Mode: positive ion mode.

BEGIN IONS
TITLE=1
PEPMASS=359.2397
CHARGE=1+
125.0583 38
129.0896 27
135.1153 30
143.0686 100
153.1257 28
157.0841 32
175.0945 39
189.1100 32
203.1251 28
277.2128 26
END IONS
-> Tentative composition C19H35O6+. Another ion of the same compound would help confirm this. (p = 0.80). RT 590 s.
Annotated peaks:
277.2128 C18H29O2+ (loss of CH6O4)
203.1251 C10H19O4+
189.1100 C9H17O4+
175.0945 C8H15O4+
157.0841 C8H13O3+
153.1257 C10H17O+
143.0686 C7H11O3+
135.1153 C10H15+
129.0896 C7H13O2+
125.0583 C7H9O2+

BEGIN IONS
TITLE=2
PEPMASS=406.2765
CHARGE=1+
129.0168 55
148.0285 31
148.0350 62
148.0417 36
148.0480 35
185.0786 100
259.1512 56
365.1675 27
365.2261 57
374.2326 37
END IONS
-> Ion formula C20H40NO7+; adduct and structure open. A better scan would help confirm this. (p = 0.97). RT 592 s.
Annotated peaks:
259.1512 C13H23O5+
185.0786 C9H13O4+
129.0168 C5H5O4+

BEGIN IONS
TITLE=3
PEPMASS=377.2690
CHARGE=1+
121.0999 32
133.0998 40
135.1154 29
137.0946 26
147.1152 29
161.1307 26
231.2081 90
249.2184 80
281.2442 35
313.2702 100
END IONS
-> Ranked ion formulas (unconfirmed): C20H41O4S+ (score 0.79, explains 81%). If right, neutral C20H40O4S, [M+H]+. Under C20H41O4S+: fragments: 313.2702 C19H37O3+, 281.2442 C18H33O2+, 249.2184 C17H29O+, 231.2081 C17H27+, 161.1307 C12H17+, 147.1152 C11H15+, 137.0946 C9H13O+, 135.1154 C10H15+, 133.0998 C10H13+, 121.0999 C9H13+. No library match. RT 594 s.

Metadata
Listed for the study as a whole: Synechococcus, environmental samples
MS platform: Orbitrap Fusion
Preparation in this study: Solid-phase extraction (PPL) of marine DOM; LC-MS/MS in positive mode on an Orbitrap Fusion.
Method: positive mode MS2, Orbitrap Fusion
Material: algal extract diluted in marine DOM
Dataset: DOM Interlab-LCMS 2021 - lab20
